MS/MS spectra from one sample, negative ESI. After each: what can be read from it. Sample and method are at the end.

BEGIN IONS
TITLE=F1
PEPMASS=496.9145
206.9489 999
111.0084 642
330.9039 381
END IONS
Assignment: Reads as inorganic or metal-containing ion. This scan alone may not settle the call. tR 40 s. CE 30.

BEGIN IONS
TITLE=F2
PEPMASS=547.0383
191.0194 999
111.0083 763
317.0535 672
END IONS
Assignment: Tentative composition C15H21N2O16P2-. This ion alone may not settle the call. tR 41 s. CE 30.
Peak assignments: 111.0083: C5H3O3- | 191.0194: C6H7O7- | 317.0535: C11H14N2O7P-

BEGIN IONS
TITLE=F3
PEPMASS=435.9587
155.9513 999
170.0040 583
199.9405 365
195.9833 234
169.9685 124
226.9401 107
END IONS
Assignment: Reads as inorganic or metal-containing ion. tR 42 s. CE 30.

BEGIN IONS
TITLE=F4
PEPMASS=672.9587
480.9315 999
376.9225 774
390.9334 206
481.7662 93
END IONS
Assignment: Reads as inorganic or metal-containing ion. tR 43 s. CE 30.

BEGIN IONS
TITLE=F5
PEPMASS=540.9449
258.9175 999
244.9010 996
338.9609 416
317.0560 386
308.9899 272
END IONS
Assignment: Reads as inorganic or metal-containing ion. This scan alone may not settle the call. tR 43 s. CE 30.

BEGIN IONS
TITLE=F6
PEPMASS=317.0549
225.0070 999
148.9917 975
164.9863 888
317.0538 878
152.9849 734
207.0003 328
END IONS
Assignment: C9H17O10S-; most likely C9H18O10S as [M-H]-. No structure assigned. tR 43 s. CE 30.
Peak assignments: 148.9917: C4H5O4S- | 164.9863: C4H5O5S- | 225.0070: C6H9O7S- | 317.0538: precursor
Candidates for C9H18O10S [M-H]-, with the chance of each: O=S(=O)(O)CC1OC(OCC(O)CO)C(O)C(O)C1O (35%) | O=S(=O)(O)CC1OC(OC(CO)CO)C(O)C(O)C1O (25%) | something else (40%)

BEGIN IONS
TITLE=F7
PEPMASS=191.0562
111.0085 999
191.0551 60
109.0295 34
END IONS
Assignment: [M-H]- of C7H12O6; best candidate, uncertain: Quinic acid, O=C(O)C1(O)CC(O)C(O)C(O)C1. The spectrum may be mixed. tR 45 s. CE 30.
Peak assignments: 111.0085: C5H3O3- | 191.0551: precursor
Candidates for C7H12O6 [M-H]-, with the chance of each: Quinic acid, O=C(O)C1(O)CC(O)C(O)C(O)C1 (56%) | something else (44%)

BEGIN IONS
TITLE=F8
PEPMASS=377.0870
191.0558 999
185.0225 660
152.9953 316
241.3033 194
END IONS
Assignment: Tentative composition C11H22O12P-. This scan alone may not settle the call. tR 46 s. CE 30.
Peak assignments: 152.9953: C3H6O5P- | 185.0225: C4H10O6P- | 191.0558: C7H11O6-

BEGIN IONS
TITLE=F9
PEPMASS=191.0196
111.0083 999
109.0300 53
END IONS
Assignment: C6H7O7-; most likely C6H8O7 as [M-H]-. No structure assigned. This scan alone may not settle the call. tR 47 s. CE 30.
Peak assignments: 111.0083: C5H3O3-
Candidates for C6H8O7 [M-H]-, with the chance of each: Citric acid, O=C(O)CC(O)(CC(=O)O)C(=O)O (44%) | Glucaro-1,4-lactone, O=C1OC(C(O)C(=O)O)C(O)C1O (7%) | something else (49%)

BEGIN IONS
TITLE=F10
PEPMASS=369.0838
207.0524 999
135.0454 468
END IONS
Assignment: The ion is C16H17O10-. This scan alone may not settle the call. tR 49 s. CE 30.

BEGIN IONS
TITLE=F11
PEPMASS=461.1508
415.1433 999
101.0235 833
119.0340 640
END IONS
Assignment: The ion is C16H29O15-. This scan alone may not settle the call. tR 49 s. CE 30.
Peak assignments: 101.0235: C4H5O3- | 119.0340: C4H7O4-

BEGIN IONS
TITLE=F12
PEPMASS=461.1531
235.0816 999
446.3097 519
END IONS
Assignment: Tentative composition C16H29O15-. This scan alone may not settle the call. tR 49 s. CE 30.
Peak assignments: 235.0816: C9H15O7-

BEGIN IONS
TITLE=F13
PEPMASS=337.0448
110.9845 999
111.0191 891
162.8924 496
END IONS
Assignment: C10H14N2O9P-; most likely C10H15N2O9P as [M-H]-. No structure assigned. tR 50 s. CE 30.
Peak assignments: 110.9845: CH4O4P- | 111.0191: C4H3N2O2-
Candidates for C10H15N2O9P [M-H]-, with the chance of each: COP(=O)(O)OCC1OC(n2ccc(=O)[nH]c2=O)C(O)C1O (12%) | COC1C(O)C(COP(=O)(O)O)OC1n1ccc(=O)[nH]c1=O (5%) | CC1(OCP(=O)(O)O)OC(n2ccc(=O)[nH]c2=O)C(O)C1O (4%) | COP(=O)(O)OC1C(CO)OC(n2ccc(=O)[nH]c2=O)C1O (3%) | something else (76%)

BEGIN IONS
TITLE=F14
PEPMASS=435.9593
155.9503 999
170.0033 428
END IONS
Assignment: Reads as inorganic or metal-containing ion. This scan alone may not settle the call. tR 53 s. CE 30.

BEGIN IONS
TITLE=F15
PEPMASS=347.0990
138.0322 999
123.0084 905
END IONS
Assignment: The ion is C14H19O10-. This scan alone may not settle the call. tR 55 s. CE 30.
Peak assignments: 138.0322: C7H6O3-•

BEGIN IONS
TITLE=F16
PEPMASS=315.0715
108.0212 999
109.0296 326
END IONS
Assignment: C13H15O9-; most likely C13H16O9 as [M-H]-. No structure assigned. tR 55 s. CE 30.
Peak assignments: 108.0212: C6H4O2-• | 109.0296: C6H5O2-
Candidates for C13H16O9 [M-H]-, with the chance of each: Protocatechuic acid 4-O-beta-glucoside, O=C(O)c1ccc(OC2OC(CO)C(O)C(O)C2O)c(O)c1 (7%) | 2,3-dihydroxybenzoic acid 3-O-glucoside, O=C(O)c1cccc(OC2OC(CO)C(O)C(O)C2O)c1O (5%) | 1-(3,4-dihydroxybenzoyl)-glucopyranose, O=C(OC1OC(CO)C(O)C(O)C1O)c1ccc(O)c(O)c1 (4%) | Protocatechuic acid 3-glucoside, O=C(O)c1ccc(O)c(OC2OC(CO)C(O)C(O)C2O)c1 (4%) | something else (80%)

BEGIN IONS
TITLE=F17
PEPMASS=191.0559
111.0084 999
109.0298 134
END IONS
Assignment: [M-H]- of C7H12O6; best candidate, uncertain: Quinic acid, O=C(O)C1(O)CC(O)C(O)C(O)C1. The spectrum may be mixed. tR 55 s. CE 30.
Peak assignments: 109.0298: C6H5O2- | 111.0084: C5H3O3-
Candidates for C7H12O6 [M-H]-, with the chance of each: Quinic acid, O=C(O)C1(O)CC(O)C(O)C(O)C1 (56%) | something else (44%)

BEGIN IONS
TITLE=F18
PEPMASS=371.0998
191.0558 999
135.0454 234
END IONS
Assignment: C16H19O10-; most likely C16H20O10 as [M-H]-. No structure assigned. Class: Organooxygen compounds. tR 56 s. CE 30.
Peak assignments: 135.0454: C8H7O2- | 191.0558: C7H11O6-
Candidates for C16H20O10 [M-H]-, with the chance of each: O=C(CC(O)c1ccc(O)c(O)c1)OC1CC(O)(C(=O)O)CC(O)C1O (25%) | O=C(O)C(Cc1ccc(O)c(O)c1)OC1CC(O)(C(=O)O)CC(O)C1O (3%) | something else (72%)

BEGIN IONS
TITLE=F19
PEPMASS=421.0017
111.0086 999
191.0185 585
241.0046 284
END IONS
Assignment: Tentative composition C15H14ClO10S-. This ion alone may not settle the call. tR 56 s. CE 30.
Peak assignments: 111.0086: C5H3O3-

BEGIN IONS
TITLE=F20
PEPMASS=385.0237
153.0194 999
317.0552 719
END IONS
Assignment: Tentative composition C15H13O10S-. This scan alone may not settle the call. tR 56 s. CE 30.
Peak assignments: 153.0194: C7H5O4-

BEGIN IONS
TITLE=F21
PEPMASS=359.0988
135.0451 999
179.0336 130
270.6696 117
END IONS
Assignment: C15H19O10-; most likely C15H20O10 as [M-H]-. No structure assigned. tR 56 s. CE 30.
Peak assignments: 135.0451: C8H7O2-

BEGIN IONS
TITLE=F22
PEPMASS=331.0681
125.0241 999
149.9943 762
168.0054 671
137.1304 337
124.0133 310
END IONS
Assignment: C13H15O10-; most likely C13H16O10 as [M-H]-. No structure assigned. This scan alone may not settle the call. tR 57 s. CE 30.
Peak assignments: 125.0241: C6H5O3- | 168.0054: C7H4O5-•
Candidates for C13H16O10 [M-H]-, with the chance of each: 4-Glucogallic acid, O=C(O)c1cc(O)c(OC2OC(CO)C(O)C(O)C2O)c(O)c1 (33%) | 3-Glucogallic acid, O=C(O)c1cc(O)c(O)c(OC2OC(CO)C(O)C(O)C2O)c1 (10%) | O=C(O)c1c(O)cc(O)cc1OC1OC(CO)C(O)C(O)C1O (3%) | something else (54%)

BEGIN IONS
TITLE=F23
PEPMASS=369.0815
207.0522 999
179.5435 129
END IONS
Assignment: Tentative composition C14H18NaO10-. This ion alone may not settle the call. tR 59 s. CE 30.

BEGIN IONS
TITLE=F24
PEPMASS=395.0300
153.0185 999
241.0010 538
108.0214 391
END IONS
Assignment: The ion is C13H15O12S-. tR 59 s. CE 30.
Peak assignments: 108.0214: C6H4O2-• | 153.0185: C7H5O4-

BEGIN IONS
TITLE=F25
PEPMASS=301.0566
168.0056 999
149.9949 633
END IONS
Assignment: C12H13O9-; most likely C12H14O9 as [M-H]-. No structure assigned. This scan alone may not settle the call. tR 61 s. CE 30.
Peak assignments: 168.0056: C7H4O5-•

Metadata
Source: Ipomoea batatas
MS platform: Shimadzu LCMS-9030
Sample: strain: Bellevue; method: reversed-phase C18, negative mode, Shimadzu LCMS-9030 qTOF; material: leaves; extract: 80% methanol; chromatography: Reversed phase; Shim pack Velox C18 (100 x 2.1 mm, 2.7 um)
Title: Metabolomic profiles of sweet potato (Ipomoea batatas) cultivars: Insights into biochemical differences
